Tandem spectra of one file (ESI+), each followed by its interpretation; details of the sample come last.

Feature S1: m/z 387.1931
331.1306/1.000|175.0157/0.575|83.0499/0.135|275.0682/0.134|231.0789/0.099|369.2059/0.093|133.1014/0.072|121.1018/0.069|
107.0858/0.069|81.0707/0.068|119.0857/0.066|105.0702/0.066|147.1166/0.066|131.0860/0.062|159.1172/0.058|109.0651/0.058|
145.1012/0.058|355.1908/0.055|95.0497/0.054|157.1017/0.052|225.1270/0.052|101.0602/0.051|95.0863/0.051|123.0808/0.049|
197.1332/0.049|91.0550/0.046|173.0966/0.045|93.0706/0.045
Ion formula probably C21H32KO4+. A better scan would help confirm this. Elutes at 9.6 min.

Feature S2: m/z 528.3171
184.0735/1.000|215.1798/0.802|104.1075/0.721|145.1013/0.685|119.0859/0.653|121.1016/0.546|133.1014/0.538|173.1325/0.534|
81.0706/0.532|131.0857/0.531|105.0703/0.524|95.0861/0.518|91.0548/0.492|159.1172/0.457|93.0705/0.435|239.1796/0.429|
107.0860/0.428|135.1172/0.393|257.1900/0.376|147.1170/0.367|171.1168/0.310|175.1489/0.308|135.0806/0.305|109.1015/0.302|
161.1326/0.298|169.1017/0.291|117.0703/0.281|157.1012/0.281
Fragments with one fitting formula: 169.1017 C13H13+, 161.1326 C12H17+, 159.1172 C12H15+, 157.1012 C12H13+, 147.1170 C11H15+, 135.1172 C10H15+, 135.0806 C9H11O+, 133.1014 C10H13+, 131.0857 C10H11+, 121.1016 C9H13+, 119.0859 C9H11+, 117.0703 C9H9+, 109.1015 C8H13+, 107.0860 C8H11+, 105.0703 C8H9+, 104.1075 C5H14NO+, 95.0861 C7H11+, 93.0705 C7H9+, 91.0548 C7H7+, 81.0706 C6H9+. Formula: undetermined. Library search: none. Elutes at 9.7 min.

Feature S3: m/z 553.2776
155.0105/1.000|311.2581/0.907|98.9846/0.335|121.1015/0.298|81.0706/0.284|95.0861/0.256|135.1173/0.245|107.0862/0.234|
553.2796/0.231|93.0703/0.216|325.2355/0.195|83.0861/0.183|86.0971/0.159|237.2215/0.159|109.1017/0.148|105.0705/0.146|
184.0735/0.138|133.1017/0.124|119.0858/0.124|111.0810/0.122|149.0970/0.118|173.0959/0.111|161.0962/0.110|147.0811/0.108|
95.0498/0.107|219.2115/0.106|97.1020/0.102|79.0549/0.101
Fragments with one fitting formula: 149.0970 C10H13O+, 135.1173 C10H15+, 133.1017 C10H13+, 121.1015 C9H13+, 119.0858 C9H11+, 111.0810 C7H11O+, 109.1017 C8H13+, 107.0862 C8H11+, 105.0705 C8H9+, 97.1020 C7H13+, 95.0861 C7H11+, 95.0498 C6H7O+, 93.0703 C7H9+, 86.0971 C5H12N+, 83.0861 C6H11+, 81.0706 C6H9+, 79.0549 C6H7+. Formula: undetermined. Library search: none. Elutes at 9.7 min.

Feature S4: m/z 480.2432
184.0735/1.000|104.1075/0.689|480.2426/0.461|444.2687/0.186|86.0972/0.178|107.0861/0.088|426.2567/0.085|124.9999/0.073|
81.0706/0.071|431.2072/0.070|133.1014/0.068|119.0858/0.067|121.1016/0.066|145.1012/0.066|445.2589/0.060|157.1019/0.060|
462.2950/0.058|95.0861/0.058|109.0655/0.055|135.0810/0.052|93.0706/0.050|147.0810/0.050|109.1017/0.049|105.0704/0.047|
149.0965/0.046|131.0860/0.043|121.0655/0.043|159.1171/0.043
Neutral losses: HCl to 444.2687. Fragments with one fitting formula: 157.1019 C12H13+, 135.0810 C9H11O+, 133.1014 C10H13+, 121.1016 C9H13+, 119.0858 C9H11+, 109.0655 C7H9O+, 107.0861 C8H11+, 104.1075 C5H14NO+, 95.0861 C7H11+, 93.0706 C7H9+, 86.0972 C5H12N+, 81.0706 C6H9+. Formula: undetermined. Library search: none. Elutes at 9.6 min.

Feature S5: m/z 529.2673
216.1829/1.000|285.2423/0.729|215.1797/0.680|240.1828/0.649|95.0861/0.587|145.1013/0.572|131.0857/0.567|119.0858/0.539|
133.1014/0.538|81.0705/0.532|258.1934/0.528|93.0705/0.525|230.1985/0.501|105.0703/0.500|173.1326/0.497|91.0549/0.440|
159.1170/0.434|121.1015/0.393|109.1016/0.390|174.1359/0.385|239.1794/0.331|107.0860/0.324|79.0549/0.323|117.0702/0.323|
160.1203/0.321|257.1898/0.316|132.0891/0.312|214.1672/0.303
The ion is C23H45O11S+. This ion alone may not settle the call. Confidence 0.96. Elutes at 9.7 min.
Peaks: 239.1794 C18H23+; 215.1797 C16H23+; 173.1326 C13H17+; 159.1170 C12H15+; 133.1014 C10H13+; 131.0857 C10H11+; 121.1015 C9H13+; 119.0858 C9H11+; 117.0702 C9H9+; 109.1016 C8H13+; 107.0860 C8H11+; 105.0703 C8H9+; 95.0861 C7H11+; 93.0705 C7H9+; 91.0549 C7H7+; 81.0705 C6H9+; 79.0549 C6H7+

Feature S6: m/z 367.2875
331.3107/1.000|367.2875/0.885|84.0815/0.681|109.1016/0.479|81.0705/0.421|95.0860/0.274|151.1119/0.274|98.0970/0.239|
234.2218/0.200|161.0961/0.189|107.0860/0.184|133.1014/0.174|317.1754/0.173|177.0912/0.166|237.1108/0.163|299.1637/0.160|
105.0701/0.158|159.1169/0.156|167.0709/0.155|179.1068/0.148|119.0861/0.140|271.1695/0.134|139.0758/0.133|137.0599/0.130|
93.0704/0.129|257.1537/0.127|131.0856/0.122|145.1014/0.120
Fragments with one fitting formula: 167.0709 C9H11O3+, 159.1169 C12H15+, 151.1119 C10H15O+, 133.1014 C10H13+, 131.0856 C10H11+, 119.0861 C9H11+, 109.1016 C8H13+, 107.0860 C8H11+, 105.0701 C8H9+, 98.0970 C6H12N+, 95.0860 C7H11+, 93.0704 C7H9+, 84.0815 C5H10N+, 81.0705 C6H9+. Formula: undetermined. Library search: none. Elutes at 9.7 min.

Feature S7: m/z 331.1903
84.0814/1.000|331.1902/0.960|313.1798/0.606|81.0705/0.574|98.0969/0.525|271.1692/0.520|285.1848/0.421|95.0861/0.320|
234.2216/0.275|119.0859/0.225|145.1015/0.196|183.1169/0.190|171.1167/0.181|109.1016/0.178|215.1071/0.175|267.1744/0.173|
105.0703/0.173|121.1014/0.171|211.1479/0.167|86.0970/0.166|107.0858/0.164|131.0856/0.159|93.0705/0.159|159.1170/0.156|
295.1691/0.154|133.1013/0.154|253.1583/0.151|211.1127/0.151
Neutral losses: H2O to 313.1798, CH2O2 to 285.1848, C2H4O2 to 271.1692, CH2O2 + H2O to 267.1744. Fragments with one fitting formula: 159.1170 C12H15+, 133.1013 C10H13+, 131.0856 C10H11+, 121.1014 C9H13+, 119.0859 C9H11+, 109.1016 C8H13+, 107.0858 C8H11+, 105.0703 C8H9+, 98.0969 C6H12N+, 95.0861 C7H11+, 93.0705 C7H9+, 86.0970 C5H12N+, 84.0814 C5H10N+, 81.0705 C6H9+. Formula: undetermined. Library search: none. Elutes at 9.6 min.

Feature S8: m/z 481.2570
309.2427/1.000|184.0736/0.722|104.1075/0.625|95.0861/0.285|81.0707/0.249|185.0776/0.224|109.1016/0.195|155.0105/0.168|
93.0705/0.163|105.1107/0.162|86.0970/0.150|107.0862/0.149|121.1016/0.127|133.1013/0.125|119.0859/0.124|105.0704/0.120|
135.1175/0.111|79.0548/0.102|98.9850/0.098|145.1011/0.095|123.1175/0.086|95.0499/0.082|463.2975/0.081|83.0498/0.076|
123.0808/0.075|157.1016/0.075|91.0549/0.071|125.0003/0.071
Fragments with one fitting formula: 157.1016 C12H13+, 135.1175 C10H15+, 133.1013 C10H13+, 123.1175 C9H15+, 123.0808 C8H11O+, 121.1016 C9H13+, 119.0859 C9H11+, 109.1016 C8H13+, 107.0862 C8H11+, 105.0704 C8H9+, 104.1075 C5H14NO+, 95.0861 C7H11+, 95.0499 C6H7O+, 93.0705 C7H9+, 91.0549 C7H7+, 86.0970 C5H12N+, 83.0498 C5H7O+, 81.0707 C6H9+, 79.0548 C6H7+. Formula: undetermined. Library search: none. Elutes at 9.7 min.

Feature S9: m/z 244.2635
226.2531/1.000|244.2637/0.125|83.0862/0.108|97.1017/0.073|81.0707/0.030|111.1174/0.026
Tentatively the lipid SPB 15:0;O (C15H33NO, [M+H]+). Confidence 0.59. Elutes at 9.6 min.
Peaks: 244.2637 precursor; 226.2531 C15H32N+; 97.1017 C7H13+; 83.0862 C6H11+

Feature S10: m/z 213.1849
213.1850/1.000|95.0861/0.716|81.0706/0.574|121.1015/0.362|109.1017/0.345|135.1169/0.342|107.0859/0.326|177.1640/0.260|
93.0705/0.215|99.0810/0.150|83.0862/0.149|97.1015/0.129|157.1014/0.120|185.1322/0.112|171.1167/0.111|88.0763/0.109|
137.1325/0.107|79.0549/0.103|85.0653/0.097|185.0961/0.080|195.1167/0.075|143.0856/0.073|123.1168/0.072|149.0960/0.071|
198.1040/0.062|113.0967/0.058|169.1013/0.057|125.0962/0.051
C13H25O2+; most likely C13H24O2 as [M+H]+. No structure assigned. Confidence 0.90. Elutes at 9.6 min.
Peaks: 213.1850 precursor; 177.1640 C13H21+; 137.1325 C10H17+; 135.1169 C10H15+; 125.0962 C8H13O+; 123.1168 C9H15+; 113.0967 C7H13O+; 109.1017 C8H13+; 107.0859 C8H11+; 99.0810 C6H11O+; 97.1015 C7H13+; 95.0861 C7H11+; 93.0705 C7H9+; 85.0653 C5H9O+; 83.0862 C6H11+; 81.0706 C6H9+; 79.0549 C6H7+

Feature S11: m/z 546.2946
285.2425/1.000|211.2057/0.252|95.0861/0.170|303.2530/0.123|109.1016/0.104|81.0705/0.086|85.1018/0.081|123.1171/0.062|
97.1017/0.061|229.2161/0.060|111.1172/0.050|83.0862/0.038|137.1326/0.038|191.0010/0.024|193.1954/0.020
The ion is C23H48NO11S+. Elutes at 9.7 min.

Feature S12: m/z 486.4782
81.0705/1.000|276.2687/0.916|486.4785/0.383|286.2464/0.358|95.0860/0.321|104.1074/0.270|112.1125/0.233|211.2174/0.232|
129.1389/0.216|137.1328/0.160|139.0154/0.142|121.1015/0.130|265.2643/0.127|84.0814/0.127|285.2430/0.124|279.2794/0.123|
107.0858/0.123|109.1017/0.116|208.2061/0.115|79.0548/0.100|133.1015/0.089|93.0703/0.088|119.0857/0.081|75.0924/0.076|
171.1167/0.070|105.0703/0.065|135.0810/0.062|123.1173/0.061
C32H60N3+; most likely C32H59N3 as [M+H]+. No structure assigned. A better scan would help confirm this. Confidence 0.73. Elutes at 9.7 min.
Peaks: 486.4785 precursor; 276.2687 C19H34N+; 265.2643 C17H33N2+; 211.2174 C13H27N2+; 208.2061 C14H26N+; 171.1167 C13H15+; 137.1328 C10H17+; 133.1015 C10H13+; 129.1389 C7H17N2+; 123.1173 C9H15+; 121.1015 C9H13+; 119.0857 C9H11+; 112.1125 C7H14N+; 109.1017 C8H13+; 107.0858 C8H11+; 105.0703 C8H9+; 95.0860 C7H11+; 93.0703 C7H9+; 84.0814 C5H10N+; 81.0705 C6H9+; 79.0548 C6H7+; 75.0924 C3H11N2+

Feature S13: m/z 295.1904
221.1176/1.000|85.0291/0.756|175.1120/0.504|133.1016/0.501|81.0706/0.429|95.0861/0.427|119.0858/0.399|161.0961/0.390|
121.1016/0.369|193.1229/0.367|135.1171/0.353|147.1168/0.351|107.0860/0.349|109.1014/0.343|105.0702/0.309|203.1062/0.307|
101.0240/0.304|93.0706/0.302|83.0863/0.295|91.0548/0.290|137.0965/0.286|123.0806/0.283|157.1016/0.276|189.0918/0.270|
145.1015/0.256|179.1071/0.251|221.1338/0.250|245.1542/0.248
The ion is C17H27O4+. A better scan would help confirm this. Confidence 0.97. Elutes at 9.7 min.
Peaks: 245.1542 C16H21O2+; 221.1176 C13H17O3+; 193.1229 C12H17O2+; 179.1071 C11H15O2+; 175.1120 C12H15O+; 161.0961 C11H13O+; 157.1016 C12H13+; 147.1168 C11H15+; 137.0965 C9H13O+; 135.1171 C10H15+; 133.1016 C10H13+; 123.0806 C8H11O+; 121.1016 C9H13+; 119.0858 C9H11+; 109.1014 C8H13+; 107.0860 C8H11+; 105.0702 C8H9+; 101.0240 C4H5O3+; 95.0861 C7H11+; 93.0706 C7H9+; 91.0548 C7H7+; 85.0291 C4H5O2+; 83.0863 C6H11+; 81.0706 C6H9+

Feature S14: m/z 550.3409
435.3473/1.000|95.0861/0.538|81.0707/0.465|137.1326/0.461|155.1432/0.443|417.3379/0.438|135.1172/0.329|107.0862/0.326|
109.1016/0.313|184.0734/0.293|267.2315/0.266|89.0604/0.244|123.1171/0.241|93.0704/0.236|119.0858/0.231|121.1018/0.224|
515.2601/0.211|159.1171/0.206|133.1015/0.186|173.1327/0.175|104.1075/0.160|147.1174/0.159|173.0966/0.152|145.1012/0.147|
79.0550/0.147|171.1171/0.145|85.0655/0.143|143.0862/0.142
C27H52NO8S+; most likely C27H48O8S as [M+NH4]+. No structure assigned. A better scan would help confirm this. Confidence 0.83. Elutes at 9.7 min.
Peaks: 184.0734 C9H12O4+•; 173.1327 C13H17+; 173.0966 C12H13O+; 171.1171 C13H15+; 159.1171 C12H15+; 155.1432 C10H19O+; 147.1174 C11H15+; 143.0862 C11H11+; 137.1326 C10H17+; 135.1172 C10H15+; 133.1015 C10H13+; 123.1171 C9H15+; 121.1018 C9H13+; 119.0858 C9H11+; 109.1016 C8H13+; 107.0862 C8H11+; 95.0861 C7H11+; 93.0704 C7H9+; 85.0655 C5H9O+; 81.0707 C6H9+; 79.0550 C6H7+

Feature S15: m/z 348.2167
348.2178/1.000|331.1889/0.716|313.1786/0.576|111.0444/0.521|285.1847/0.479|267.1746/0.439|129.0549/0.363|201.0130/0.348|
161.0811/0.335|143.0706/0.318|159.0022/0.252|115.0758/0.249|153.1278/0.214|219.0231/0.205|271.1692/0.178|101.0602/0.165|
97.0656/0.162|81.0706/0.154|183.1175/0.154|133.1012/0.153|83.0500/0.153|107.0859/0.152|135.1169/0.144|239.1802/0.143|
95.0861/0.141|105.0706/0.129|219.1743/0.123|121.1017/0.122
C20H30NO4+; most likely C20H26O4 as [M+NH4]+. No structure assigned. Confidence 0.71. Elutes at 9.7 min.
Peaks: 348.2178 precursor; 267.1746 C19H23O+; 239.1802 C18H23+; 219.1743 C15H23O+; 183.1175 C14H15+; 161.0811 C7H13O4+; 153.1278 C10H17O+; 143.0706 C7H11O3+; 135.1169 C10H15+; 133.1012 C10H13+; 129.0549 C6H9O3+; 121.1017 C9H13+; 115.0758 C6H11O2+; 111.0444 C6H7O2+; 107.0859 C8H11+; 105.0706 C8H9+; 101.0602 C5H9O2+; 97.0656 C6H9O+; 95.0861 C7H11+; 83.0500 C5H7O+; 81.0706 C6H9+

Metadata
MS platform: Q Exactive
Preparation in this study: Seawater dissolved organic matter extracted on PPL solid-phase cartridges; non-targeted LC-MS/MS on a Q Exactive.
Run type: pooled QC
Data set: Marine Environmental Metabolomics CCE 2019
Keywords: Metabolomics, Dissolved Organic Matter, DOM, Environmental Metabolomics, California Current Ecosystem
